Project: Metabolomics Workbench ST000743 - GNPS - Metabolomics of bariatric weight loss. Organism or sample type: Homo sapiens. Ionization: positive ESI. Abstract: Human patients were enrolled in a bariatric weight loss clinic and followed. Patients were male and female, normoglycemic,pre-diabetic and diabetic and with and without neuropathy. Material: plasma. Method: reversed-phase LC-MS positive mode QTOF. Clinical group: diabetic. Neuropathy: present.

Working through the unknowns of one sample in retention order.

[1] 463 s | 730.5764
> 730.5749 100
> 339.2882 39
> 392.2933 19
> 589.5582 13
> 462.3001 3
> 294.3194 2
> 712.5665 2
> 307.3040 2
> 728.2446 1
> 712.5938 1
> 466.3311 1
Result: A weak lead: PE O-36:2, C41H80NO7P, [M+H]+. Estimated probability 0.55.
Peak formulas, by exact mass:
  339.2882 = C21H39O3+
  462.3001 = C23H45NO6P+
  589.5582 = C39H73O3+
  712.5665 = C41H79NO6P+ (H2O lost)
  730.5749 = C41H81NO7P+ (precursor)

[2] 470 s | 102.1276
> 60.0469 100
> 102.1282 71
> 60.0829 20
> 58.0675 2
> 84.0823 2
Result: Tentative composition C6H16N+.

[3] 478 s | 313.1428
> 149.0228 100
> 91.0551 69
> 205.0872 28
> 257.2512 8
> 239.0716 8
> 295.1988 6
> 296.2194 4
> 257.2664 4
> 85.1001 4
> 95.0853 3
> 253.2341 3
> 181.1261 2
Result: Likely Benzyl butyl phthalate, CCCCOC(=O)c1ccccc1C(=O)OCc1ccccc1 or a close isomer (C19H20O4, [M+H]+). Estimated probability 0.80.
Candidates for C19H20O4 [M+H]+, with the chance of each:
  Benzyl butyl phthalate, CCCCOC(=O)c1ccccc1C(=O)OCc1ccccc1: 44%
  none of these: 56%
Peak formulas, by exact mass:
  91.0551 = C7H7+
  149.0228 = C8H5O3+

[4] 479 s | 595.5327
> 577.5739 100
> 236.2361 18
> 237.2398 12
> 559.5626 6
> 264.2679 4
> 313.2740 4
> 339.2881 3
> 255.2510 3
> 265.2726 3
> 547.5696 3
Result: Tentative composition C37H71O5+. Much of the strong signal is not assigned to this ion.

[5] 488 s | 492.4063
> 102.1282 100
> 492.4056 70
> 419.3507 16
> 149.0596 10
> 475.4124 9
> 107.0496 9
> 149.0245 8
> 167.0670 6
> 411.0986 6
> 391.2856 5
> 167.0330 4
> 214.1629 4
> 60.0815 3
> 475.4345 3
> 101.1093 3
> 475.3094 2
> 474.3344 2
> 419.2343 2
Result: Tentative composition C30H54NO4+. Estimated probability 0.73.
Peak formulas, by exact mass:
  102.1282 = C6H16N+
  107.0496 = C7H7O+
  149.0596 = C9H9O2+
  391.2856 = C24H39O4+
  419.3507 = C27H47O3+ (C3H7NO lost)
  492.4056 = C30H54NO4+ (precursor)

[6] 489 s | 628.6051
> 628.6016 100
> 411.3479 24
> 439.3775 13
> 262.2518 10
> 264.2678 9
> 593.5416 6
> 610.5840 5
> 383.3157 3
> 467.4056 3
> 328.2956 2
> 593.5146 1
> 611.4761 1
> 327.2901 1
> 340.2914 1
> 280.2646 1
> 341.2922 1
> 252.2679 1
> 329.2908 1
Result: Composition C42H78NO2+; not identified further. A better scan would help confirm this.

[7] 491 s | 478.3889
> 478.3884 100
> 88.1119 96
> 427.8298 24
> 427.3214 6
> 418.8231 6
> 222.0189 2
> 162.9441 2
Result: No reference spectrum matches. Ranked ion formulas (unconfirmed): C29H52NO4+ 0.25. Fragments with one fitting formula: 88.1119 C5H14N+.

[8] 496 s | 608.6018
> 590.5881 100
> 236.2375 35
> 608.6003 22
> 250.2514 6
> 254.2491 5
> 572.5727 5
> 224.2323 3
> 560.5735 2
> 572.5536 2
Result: A weak lead: Cer 39:1;O2, C39H77NO3, [M+H]+. Estimated probability 0.62.
Peak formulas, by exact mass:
  236.2375 = C16H30N+
  250.2514 = C17H32N+
  254.2491 = C16H32NO+
  572.5727 = C39H74NO+ (2 H2O lost)
  590.5881 = C39H76NO2+ (H2O lost)
  608.6003 = C39H78NO3+ (precursor)

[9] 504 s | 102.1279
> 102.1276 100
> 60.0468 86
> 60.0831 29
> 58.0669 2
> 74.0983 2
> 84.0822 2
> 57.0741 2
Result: Tentative composition C6H16N+.

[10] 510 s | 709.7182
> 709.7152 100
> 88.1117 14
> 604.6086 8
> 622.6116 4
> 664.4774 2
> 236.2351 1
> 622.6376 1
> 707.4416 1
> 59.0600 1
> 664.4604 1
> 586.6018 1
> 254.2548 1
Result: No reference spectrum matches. No formula scored well. Fragments with one fitting formula: 88.1117 C5H14N+, 59.0600 C2H7N2+.

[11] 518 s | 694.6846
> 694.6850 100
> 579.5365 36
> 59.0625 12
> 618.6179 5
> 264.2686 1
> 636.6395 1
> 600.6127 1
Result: Likely inorganic or metal-containing ion. Estimated probability 0.80.

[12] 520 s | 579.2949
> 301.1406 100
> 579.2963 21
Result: Tentative composition C32H44NaO8+. A better scan would help confirm this. Estimated probability 0.80.
Peak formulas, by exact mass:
  301.1406 = C16H22NaO4+
  579.2963 = C32H44NaO8+ (precursor)

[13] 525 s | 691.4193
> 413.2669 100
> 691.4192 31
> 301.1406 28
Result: Tentative composition C40H60NaO8+. Estimated probability 0.79.
Peak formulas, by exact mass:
  301.1406 = C16H22NaO4+
  691.4192 = C40H60NaO8+ (precursor)

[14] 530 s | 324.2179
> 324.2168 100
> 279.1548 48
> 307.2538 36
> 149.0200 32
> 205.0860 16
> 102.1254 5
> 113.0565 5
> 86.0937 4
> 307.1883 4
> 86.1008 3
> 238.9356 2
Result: Tentative composition C18H30NO4+. This spectrum alone may not be enough to confirm it.

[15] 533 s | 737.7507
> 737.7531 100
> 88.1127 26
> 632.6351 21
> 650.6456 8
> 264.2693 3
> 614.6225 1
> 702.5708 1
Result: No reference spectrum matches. Ranked ion formulas (unconfirmed): C47H97N2O3+ 0.32. Fragments with one fitting formula: 88.1127 C5H14N+.

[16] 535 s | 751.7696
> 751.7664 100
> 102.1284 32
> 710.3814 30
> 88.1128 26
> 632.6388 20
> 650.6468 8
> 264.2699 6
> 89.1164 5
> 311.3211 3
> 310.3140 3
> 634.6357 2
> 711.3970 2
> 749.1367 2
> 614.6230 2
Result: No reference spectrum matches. No formula scored well. Fragments with one fitting formula: 102.1284 C6H16N+, 88.1128 C5H14N+.

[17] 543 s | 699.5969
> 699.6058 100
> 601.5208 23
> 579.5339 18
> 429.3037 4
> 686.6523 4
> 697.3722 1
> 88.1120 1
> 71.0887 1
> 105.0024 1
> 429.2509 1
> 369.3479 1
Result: Likely inorganic or metal-containing ion. Estimated probability 0.80.

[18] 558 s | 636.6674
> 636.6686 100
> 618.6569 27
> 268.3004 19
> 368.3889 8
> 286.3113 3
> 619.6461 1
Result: [M+H]+ of C42H85NO2; a weak lead is N-[(2S,3R)-3-hydroxyoctadecan-2-yl]tetracosanamide, CCCCCCCCCCCCCCCCCCCCCCCC(=O)NC(C)C(O)CCCCCCCCCCCCCCC or something close to it. Estimated probability 0.53.
Candidates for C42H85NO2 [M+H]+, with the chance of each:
  N-[(2S,3R)-3-hydroxyoctadecan-2-yl]tetracosanamide, CCCCCCCCCCCCCCCCCCCCCCCC(=O)NC(C)C(O)CCCCCCCCCCCCCCC: 53%
  N-(1-hydroxyoctadecan-2-yl)tetracosanamide, CCCCCCCCCCCCCCCCCCCCCCCC(=O)NC(CO)CCCCCCCCCCCCCCCC: 5%
  none of these: 42%
Peak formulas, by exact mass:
  268.3004 = C18H38N+
  286.3113 = C18H40NO+
  368.3889 = C24H50NO+
  618.6569 = C42H84NO+ (H2O lost)
  636.6686 = C42H86NO2+ (precursor)

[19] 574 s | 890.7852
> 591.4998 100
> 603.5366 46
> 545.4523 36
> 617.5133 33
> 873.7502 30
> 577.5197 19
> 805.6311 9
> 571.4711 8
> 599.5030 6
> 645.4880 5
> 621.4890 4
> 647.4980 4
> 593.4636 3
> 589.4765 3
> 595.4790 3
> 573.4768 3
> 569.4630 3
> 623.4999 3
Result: Tentative composition C55H104NO7+.
Peak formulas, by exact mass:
  545.4523 = C35H61O4+
  577.5197 = C37H69O4+
  591.4998 = C37H67O5+
  603.5366 = C39H71O4+
  617.5133 = C39H69O5+
  873.7502 = C55H101O7+ (NH3 lost)

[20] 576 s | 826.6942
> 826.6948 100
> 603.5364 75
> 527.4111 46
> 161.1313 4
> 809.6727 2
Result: Tentative composition C52H92NO6+. Estimated probability 0.69.
Peak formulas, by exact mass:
  161.1313 = C12H17+
  527.4111 = C34H55O4+
  826.6948 = C52H92NO6+ (precursor)

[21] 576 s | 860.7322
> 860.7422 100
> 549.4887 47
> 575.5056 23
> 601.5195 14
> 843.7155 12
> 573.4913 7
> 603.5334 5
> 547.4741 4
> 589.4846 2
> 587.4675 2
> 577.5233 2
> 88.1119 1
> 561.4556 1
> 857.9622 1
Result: Tentative composition C53H98NO7+.
Peak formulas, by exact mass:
  547.4741 = C35H63O4+
  549.4887 = C35H65O4+
  575.5056 = C37H67O4+
  587.4675 = C37H63O5+
  589.4846 = C37H65O5+
  601.5195 = C39H69O4+
  603.5334 = C39H71O4+
  860.7422 = C53H98NO7+ (precursor)

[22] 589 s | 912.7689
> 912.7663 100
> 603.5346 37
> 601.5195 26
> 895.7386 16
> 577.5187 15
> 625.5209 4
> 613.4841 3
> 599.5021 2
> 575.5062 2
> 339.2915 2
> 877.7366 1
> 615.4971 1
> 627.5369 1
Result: Tentative composition C57H102NO7+.
Peak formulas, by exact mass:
  577.5187 = C37H69O4+
  599.5021 = C39H67O4+
  601.5195 = C39H69O4+
  603.5346 = C39H71O4+
  613.4841 = C39H65O5+
  625.5209 = C41H69O4+
  895.7386 = C57H99O7+ (NH3 lost)
  912.7663 = C57H102NO7+ (precursor)

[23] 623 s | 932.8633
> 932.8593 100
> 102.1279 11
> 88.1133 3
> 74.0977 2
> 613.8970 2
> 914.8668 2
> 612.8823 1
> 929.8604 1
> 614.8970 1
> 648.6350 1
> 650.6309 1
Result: Tentative composition C59H114NO6+. A better scan would help confirm this. Estimated probability 0.74.

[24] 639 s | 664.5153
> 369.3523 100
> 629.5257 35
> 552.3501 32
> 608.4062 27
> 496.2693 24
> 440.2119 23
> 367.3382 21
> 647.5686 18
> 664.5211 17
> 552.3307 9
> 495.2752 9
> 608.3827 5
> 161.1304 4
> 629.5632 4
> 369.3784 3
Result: Tentative composition C39H70NO7+.

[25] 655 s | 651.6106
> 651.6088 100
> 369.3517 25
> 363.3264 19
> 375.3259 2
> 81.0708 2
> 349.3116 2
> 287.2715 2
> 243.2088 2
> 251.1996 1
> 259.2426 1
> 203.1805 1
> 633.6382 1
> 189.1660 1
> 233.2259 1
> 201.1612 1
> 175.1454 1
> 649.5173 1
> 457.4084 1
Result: A weak lead: CE 18:1, C45H78O2, [M+H]+. Estimated probability 0.60.
Peak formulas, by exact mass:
  81.0708 = C6H9+
  243.2088 = C18H27+
  251.1996 = C16H27O2+
  259.2426 = C19H31+
  287.2715 = C21H35+
  349.3116 = C23H41O2+
  363.3264 = C24H43O2+
  369.3517 = C27H45+
  375.3259 = C25H43O2+
  651.6088 = C45H79O2+ (precursor)
